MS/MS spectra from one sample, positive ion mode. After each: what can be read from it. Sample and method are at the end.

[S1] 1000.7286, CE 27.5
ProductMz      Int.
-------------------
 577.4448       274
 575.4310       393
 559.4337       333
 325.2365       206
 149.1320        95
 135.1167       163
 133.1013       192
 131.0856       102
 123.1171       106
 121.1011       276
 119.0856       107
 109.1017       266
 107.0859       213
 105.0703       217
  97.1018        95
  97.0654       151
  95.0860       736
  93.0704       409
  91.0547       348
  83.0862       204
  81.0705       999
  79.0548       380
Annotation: By mass alone: 135.1167 C10H15+, 133.1013 C10H13+, 131.0856 C10H11+, 123.1171 C9H15+, 121.1011 C9H13+, 119.0856 C9H11+, 109.1017 C8H13+, 107.0859 C8H11+, 105.0703 C8H9+, 97.1018 C7H13+, 97.0654 C6H9O+, 95.0860 C7H11+, 93.0704 C7H9+, 91.0547 C7H7+, 83.0862 C6H11+, 79.0548 C6H7+. Possible markers: 91.0547 (benzyl or tropylium). No formula scored well. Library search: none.

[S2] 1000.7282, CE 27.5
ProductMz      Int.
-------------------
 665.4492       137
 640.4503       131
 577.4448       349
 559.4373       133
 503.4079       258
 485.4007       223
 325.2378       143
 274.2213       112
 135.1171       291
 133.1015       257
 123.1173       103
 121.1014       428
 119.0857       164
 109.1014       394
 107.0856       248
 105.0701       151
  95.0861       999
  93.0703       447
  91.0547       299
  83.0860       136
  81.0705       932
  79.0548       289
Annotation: By mass alone: 135.1171 C10H15+, 133.1015 C10H13+, 123.1173 C9H15+, 121.1014 C9H13+, 119.0857 C9H11+, 109.1014 C8H13+, 107.0856 C8H11+, 105.0701 C8H9+, 95.0861 C7H11+, 93.0703 C7H9+, 91.0547 C7H7+, 83.0860 C6H11+, 81.0705 C6H9+, 79.0548 C6H7+. Possible markers: 91.0547 (benzyl or tropylium). No formula scored well. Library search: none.

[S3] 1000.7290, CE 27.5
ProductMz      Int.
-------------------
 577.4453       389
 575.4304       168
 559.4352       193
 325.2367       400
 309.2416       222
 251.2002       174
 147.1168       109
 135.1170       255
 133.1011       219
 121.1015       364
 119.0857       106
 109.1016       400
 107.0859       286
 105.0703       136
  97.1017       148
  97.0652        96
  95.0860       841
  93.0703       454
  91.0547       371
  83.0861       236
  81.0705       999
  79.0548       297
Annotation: By mass alone: 147.1168 C11H15+, 135.1170 C10H15+, 133.1011 C10H13+, 121.1015 C9H13+, 119.0857 C9H11+, 109.1016 C8H13+, 107.0859 C8H11+, 105.0703 C8H9+, 97.1017 C7H13+, 97.0652 C6H9O+, 95.0860 C7H11+, 93.0703 C7H9+, 91.0547 C7H7+, 83.0861 C6H11+, 81.0705 C6H9+, 79.0548 C6H7+. Possible markers: 91.0547 (benzyl or tropylium). No formula scored well. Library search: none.

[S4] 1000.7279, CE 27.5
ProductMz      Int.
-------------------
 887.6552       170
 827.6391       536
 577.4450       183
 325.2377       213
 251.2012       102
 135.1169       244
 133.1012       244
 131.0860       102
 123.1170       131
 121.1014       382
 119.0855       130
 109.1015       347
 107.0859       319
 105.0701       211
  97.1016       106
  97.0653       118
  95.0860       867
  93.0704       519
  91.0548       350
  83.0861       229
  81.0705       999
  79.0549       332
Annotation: By mass alone: 135.1169 C10H15+, 133.1012 C10H13+, 131.0860 C10H11+, 123.1170 C9H15+, 121.1014 C9H13+, 119.0855 C9H11+, 109.1015 C8H13+, 107.0859 C8H11+, 105.0701 C8H9+, 97.1016 C7H13+, 97.0653 C6H9O+, 95.0860 C7H11+, 93.0704 C7H9+, 91.0548 C7H7+, 83.0861 C6H11+, 81.0705 C6H9+, 79.0549 C6H7+. Possible markers: 91.0548 (benzyl or tropylium). No formula scored well. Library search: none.

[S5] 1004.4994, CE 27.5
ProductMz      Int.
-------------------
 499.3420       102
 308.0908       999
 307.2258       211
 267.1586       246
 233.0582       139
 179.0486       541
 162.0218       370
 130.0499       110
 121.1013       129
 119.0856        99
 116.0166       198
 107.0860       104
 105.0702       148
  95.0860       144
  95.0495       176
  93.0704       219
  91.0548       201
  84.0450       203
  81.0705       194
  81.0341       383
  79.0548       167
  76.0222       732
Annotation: By mass alone: 130.0499 C5H8NO3+, 121.1013 C9H13+, 119.0856 C9H11+, 107.0860 C8H11+, 105.0702 C8H9+, 95.0860 C7H11+, 95.0495 C6H7O+, 93.0704 C7H9+, 91.0548 C7H7+, 84.0450 C4H6NO+, 81.0705 C6H9+, 81.0341 C5H5O+, 79.0548 C6H7+. Possible markers: 91.0548 (benzyl or tropylium), 84.0450 (glutamate or glutamine fragment). No formula scored well. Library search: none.

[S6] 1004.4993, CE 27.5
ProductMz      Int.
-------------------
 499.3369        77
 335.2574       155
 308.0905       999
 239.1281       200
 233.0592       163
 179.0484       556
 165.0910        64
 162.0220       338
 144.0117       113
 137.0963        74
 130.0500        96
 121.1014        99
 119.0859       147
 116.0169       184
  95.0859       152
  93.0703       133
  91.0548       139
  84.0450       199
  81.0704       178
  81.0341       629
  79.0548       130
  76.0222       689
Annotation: By mass alone: 137.0963 C9H13O+, 130.0500 C5H8NO3+, 121.1014 C9H13+, 119.0859 C9H11+, 95.0859 C7H11+, 93.0703 C7H9+, 91.0548 C7H7+, 84.0450 C4H6NO+, 81.0704 C6H9+, 81.0341 C5H5O+, 79.0548 C6H7+. Possible markers: 84.0450 (glutamate or glutamine fragment). No formula scored well. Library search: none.

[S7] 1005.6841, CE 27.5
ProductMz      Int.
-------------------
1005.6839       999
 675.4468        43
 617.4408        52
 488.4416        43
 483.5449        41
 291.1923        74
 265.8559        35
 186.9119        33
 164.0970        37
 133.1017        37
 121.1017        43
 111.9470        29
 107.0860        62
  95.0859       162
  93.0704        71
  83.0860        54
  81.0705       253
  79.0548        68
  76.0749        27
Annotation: By mass alone: 133.1017 C10H13+, 121.1017 C9H13+, 107.0860 C8H11+, 95.0859 C7H11+, 93.0704 C7H9+, 83.0860 C6H11+, 79.0548 C6H7+. No formula scored well. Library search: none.

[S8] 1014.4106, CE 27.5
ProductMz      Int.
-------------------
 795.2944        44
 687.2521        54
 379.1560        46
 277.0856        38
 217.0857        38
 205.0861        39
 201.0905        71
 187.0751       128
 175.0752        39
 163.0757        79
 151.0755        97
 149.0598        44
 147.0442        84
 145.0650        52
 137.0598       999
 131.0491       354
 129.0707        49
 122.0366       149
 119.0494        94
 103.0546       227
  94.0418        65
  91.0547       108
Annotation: C54H64NO18+; most likely C54H60O18 as [M+NH4]+. No structure assigned.
Assigned peaks: 687.2521 = C31H43O17+ | 201.0905 = C13H13O2+ | 187.0751 = C12H11O2+ | 163.0757 = C10H11O2+ | 151.0755 = C9H11O2+ | 149.0598 = C9H9O2+ | 147.0442 = C9H7O2+ | 145.0650 = C10H9O+ | 137.0598 = C8H9O2+ | 131.0491 = C9H7O+ | 129.0707 = C10H9+ | 122.0366 = C7H6O2+• | 119.0494 = C8H7O+ | 103.0546 = C8H7+ | 91.0547 = C7H7+

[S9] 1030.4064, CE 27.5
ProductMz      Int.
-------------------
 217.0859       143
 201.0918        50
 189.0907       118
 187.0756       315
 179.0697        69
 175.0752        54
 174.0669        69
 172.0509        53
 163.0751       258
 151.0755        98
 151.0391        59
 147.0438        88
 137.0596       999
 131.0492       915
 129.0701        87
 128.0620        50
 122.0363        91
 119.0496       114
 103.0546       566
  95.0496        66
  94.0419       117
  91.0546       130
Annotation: By mass alone: 129.0701 C10H9+, 103.0546 C8H7+, 95.0496 C6H7O+, 91.0546 C7H7+. No formula scored well. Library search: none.

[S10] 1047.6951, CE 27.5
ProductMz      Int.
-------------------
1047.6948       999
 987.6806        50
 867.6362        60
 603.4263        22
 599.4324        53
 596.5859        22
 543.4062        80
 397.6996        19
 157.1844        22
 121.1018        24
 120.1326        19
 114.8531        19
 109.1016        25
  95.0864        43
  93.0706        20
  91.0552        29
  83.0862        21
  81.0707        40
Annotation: By mass alone: 121.1018 C9H13+, 109.1016 C8H13+. No formula scored well. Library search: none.

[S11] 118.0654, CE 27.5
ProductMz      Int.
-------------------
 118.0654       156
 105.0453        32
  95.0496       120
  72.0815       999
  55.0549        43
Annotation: Ion formula probably C8H8N+. Much of the strong signal is not assigned to this ion.

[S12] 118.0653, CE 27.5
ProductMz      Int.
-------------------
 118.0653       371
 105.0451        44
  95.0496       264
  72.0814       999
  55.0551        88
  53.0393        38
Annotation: Ion formula probably C8H8N+. The call may need more than this one scan. Much of the strong signal is not assigned to this ion.

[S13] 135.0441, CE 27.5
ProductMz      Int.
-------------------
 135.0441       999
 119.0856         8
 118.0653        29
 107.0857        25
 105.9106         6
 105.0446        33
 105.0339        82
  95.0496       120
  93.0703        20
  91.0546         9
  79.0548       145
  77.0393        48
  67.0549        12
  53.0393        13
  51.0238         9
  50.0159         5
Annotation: [M+H-H2O]+ of C8H8O3; best candidate, uncertain: Piperonyl alcohol, OCc1ccc2c(c1)OCO2.
Possible structures for C8H8O3 [M+H-H2O]+ (probability): 0.52 Piperonyl alcohol, OCc1ccc2c(c1)OCO2 | 0.03 1,3-benzodioxol-4-ylmethanol, OCc1cccc2c1OCO2 | 0.45 other
Assigned peaks: 135.0441 = C8H7O2+ precursor | 105.0339 = C7H5O+ (loss of CH2O) | 91.0546 = C7H7+ (loss of CO2) | 79.0548 = C6H7+ (loss of C2O2) | 77.0393 = C6H5+ (loss of C2H2O2) | 53.0393 = C4H5+ (loss of C4H2O2) | 51.0238 = C4H3+ (loss of C4H4O2)

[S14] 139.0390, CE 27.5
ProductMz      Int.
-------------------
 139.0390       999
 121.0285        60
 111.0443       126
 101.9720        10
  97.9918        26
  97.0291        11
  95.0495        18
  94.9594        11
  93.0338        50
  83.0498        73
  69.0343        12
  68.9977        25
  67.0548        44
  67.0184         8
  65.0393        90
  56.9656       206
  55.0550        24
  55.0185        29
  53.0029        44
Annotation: C7H7O3+; most likely C7H6O3 as [M+H]+. No structure assigned.
Possible structures for C7H6O3 [M+H]+ (probability): 0.08 O=c1ccc(O)ccc1O (in silico) | 0.07 O=c1ccc(O)cc(O)c1 (in silico) | 0.85 other
Assigned peaks: 139.0390 = C7H7O3+ precursor | 121.0285 = C7H5O2+ (loss of H2O) | 111.0443 = C6H7O2+ (loss of CO) | 97.0291 = C5H5O2+ (loss of C2H2O) | 95.0495 = C6H7O+ (loss of CO2) | 93.0338 = C6H5O+ (loss of CH2O2) | 83.0498 = C5H7O+ (loss of C2O2) | 69.0343 = C4H5O+ (loss of C3H2O2) | 68.9977 = C3HO2+ (loss of C4H6O) | 67.0548 = C5H7+ (loss of C2O3) | 65.0393 = C5H5+ (loss of C2H2O3) | 55.0550 = C4H7+ (loss of C3O3) | 55.0185 = C3H3O+ (loss of C4H4O2) | 53.0029 = C3HO+ (loss of C4H6O2)

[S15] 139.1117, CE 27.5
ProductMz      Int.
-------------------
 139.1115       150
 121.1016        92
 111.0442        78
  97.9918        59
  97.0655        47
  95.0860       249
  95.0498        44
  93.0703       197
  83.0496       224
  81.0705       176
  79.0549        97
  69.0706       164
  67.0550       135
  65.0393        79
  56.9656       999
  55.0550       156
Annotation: The ion is C9H15O+.
Possible structures (probability): 0.10 Trans,cis-2,6-Nonadienal, CCC=CCCC=CC=O as [M+H]+ | 0.05 4-Hydroxynonenal, CCCCCC(O)C=CC=O as [M+H-H2O]+ | 0.03 2-prop-2-enylcyclohexan-1-one, C=CCC1CCCCC1=O as [M+H]+ | 0.82 other
Assigned peaks: 139.1115 = C9H15O+ precursor | 121.1016 = C9H13+ (loss of H2O) | 97.0655 = C6H9O+ (loss of C3H6) | 95.0860 = C7H11+ (loss of C2H4O) | 95.0498 = C6H7O+ (loss of C3H8) | 93.0703 = C7H9+ (loss of C2H6O) | 83.0496 = C5H7O+ (loss of C4H8) | 81.0705 = C6H9+ (loss of C3H6O) | 79.0549 = C6H7+ (loss of C3H8O) | 69.0706 = C5H9+ (loss of C4H6O) | 67.0550 = C5H7+ (loss of C4H8O) | 65.0393 = C5H5+ (loss of C4H10O) | 55.0550 = C4H7+ (loss of C5H8O)

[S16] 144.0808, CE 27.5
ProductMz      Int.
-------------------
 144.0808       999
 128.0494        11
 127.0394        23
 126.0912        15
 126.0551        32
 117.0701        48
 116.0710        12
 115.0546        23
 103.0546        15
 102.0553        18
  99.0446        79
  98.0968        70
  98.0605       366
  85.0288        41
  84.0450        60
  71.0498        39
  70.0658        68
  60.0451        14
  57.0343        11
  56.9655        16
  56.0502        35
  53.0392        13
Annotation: Ion formula probably C10H10N+. The call may need more than this one scan.

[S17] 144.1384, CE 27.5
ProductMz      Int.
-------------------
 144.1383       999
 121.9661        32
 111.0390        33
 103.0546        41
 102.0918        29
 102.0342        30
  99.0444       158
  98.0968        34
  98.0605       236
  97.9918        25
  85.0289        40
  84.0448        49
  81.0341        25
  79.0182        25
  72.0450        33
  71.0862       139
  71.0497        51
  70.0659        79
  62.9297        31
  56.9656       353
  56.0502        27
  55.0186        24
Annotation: Ion formula probably C8H18NO+.

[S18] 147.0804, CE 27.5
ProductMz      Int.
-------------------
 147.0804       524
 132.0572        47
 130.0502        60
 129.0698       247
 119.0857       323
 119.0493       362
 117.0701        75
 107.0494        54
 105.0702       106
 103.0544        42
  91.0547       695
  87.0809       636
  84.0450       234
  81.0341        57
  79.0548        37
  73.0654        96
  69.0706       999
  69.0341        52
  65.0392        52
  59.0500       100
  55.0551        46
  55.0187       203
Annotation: The ion is C10H11O+.
Assigned peaks: 147.0804 = C10H11O+ precursor | 129.0698 = C10H9+ (loss of H2O) | 119.0857 = C9H11+ (loss of CO) | 119.0493 = C8H7O+ (loss of C2H4) | 117.0701 = C9H9+ (loss of CH2O) | 107.0494 = C7H7O+ (loss of C3H4) | 105.0702 = C8H9+ (loss of C2H2O) | 103.0544 = C8H7+ (loss of C2H4O) | 91.0547 = C7H7+ (loss of C3H4O) | 81.0341 = C5H5O+ (loss of C5H6) | 69.0341 = C4H5O+ (loss of C6H6) | 65.0392 = C5H5+ (loss of C5H6O) | 59.0500 = C3H7O+ (loss of C7H4) | 55.0551 = C4H7+ (loss of C6H4O) | 55.0187 = C3H3O+ (loss of C7H8)

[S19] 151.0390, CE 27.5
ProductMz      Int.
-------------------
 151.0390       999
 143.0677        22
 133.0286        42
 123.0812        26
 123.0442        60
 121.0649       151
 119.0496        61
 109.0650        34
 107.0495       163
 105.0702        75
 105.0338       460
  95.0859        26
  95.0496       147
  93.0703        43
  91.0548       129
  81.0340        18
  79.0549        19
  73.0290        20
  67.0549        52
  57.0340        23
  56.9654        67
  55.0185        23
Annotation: C8H7O3+; most likely C8H6O3 as [M+H]+. No structure assigned.
Possible structures for C8H6O3 [M+H]+ (probability): 0.07 Benzoylformic acid, O=C(O)C(=O)c1ccccc1 | 0.04 3,3a-dihydro-1-benzofuran-2,4-dione, O=C1CC2C(=O)C=CC=C2O1 | 0.04 6-methyl-2,4-dioxabicyclo[3.2.2]nona-1(7),5,8-trien-3-one, Cc1cc2ccc1OC(=O)O2 | 0.85 other
Assigned peaks: 151.0390 = C8H7O3+ precursor | 133.0286 = C8H5O2+ (loss of H2O) | 123.0442 = C7H7O2+ (loss of CO) | 107.0495 = C7H7O+ (loss of CO2) | 105.0338 = C7H5O+ (loss of CH2O2) | 95.0496 = C6H7O+ (loss of C2O2) | 79.0549 = C6H7+ (loss of C2O3) | 67.0549 = C5H7+ (loss of C3O3) | 55.0185 = C3H3O+ (loss of C5H4O2)

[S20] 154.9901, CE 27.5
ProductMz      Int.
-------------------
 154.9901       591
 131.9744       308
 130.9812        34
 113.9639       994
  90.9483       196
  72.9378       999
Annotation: Reads as inorganic or metal-containing ion.

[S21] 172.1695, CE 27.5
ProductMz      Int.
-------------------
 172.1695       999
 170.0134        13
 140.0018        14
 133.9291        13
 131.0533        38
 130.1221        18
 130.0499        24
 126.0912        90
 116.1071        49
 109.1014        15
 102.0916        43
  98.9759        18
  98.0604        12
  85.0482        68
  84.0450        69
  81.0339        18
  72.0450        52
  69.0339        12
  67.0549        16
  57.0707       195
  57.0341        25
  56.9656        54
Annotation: C10H22NO+; most likely C10H21NO as [M+H]+. No structure assigned.
Assigned peaks: 172.1695 = C10H22NO+ precursor | 130.1221 = C7H16NO+ (loss of C3H6) | 116.1071 = C6H14NO+ (loss of C4H8) | 109.1014 = C8H13+ (loss of C2H9NO) | 102.0916 = C5H12NO+ (loss of C5H10) | 72.0450 = C3H6NO+ | 69.0339 = C4H5O+ | 67.0549 = C5H7+ | 57.0707 = C4H9+ | 57.0341 = C3H5O+

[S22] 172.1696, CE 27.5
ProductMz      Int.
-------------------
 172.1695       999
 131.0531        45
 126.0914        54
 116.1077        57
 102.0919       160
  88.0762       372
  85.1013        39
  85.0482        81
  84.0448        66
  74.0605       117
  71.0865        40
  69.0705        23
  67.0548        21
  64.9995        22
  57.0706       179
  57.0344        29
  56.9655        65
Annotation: Likely Decanamide, CCCCCCCCCC(N)=O (C10H21NO, [M+H]+). Likely class: Fatty Acyls.
Possible structures for C10H21NO [M+H]+ (probability): 0.71 Decanamide, CCCCCCCCCC(N)=O | 0.29 other
Assigned peaks: 172.1695 = C10H22NO+ precursor | 116.1077 = C6H14NO+ (loss of C4H8) | 102.0919 = C5H12NO+ (loss of C5H10) | 88.0762 = C4H10NO+ (loss of C6H12) | 85.1013 = C6H13+ (loss of C4H9NO) | 74.0605 = C3H8NO+ (loss of C7H14) | 71.0865 = C5H11+ | 69.0705 = C5H9+ | 67.0548 = C5H7+ | 57.0706 = C4H9+ | 57.0344 = C3H5O+

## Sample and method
Study organism: Ginkgo biloba
Mass spectrometer: Q Exactive
Dataset: Reference metabolome of Ginkgo biloba, several tissues, redundant spectra removed
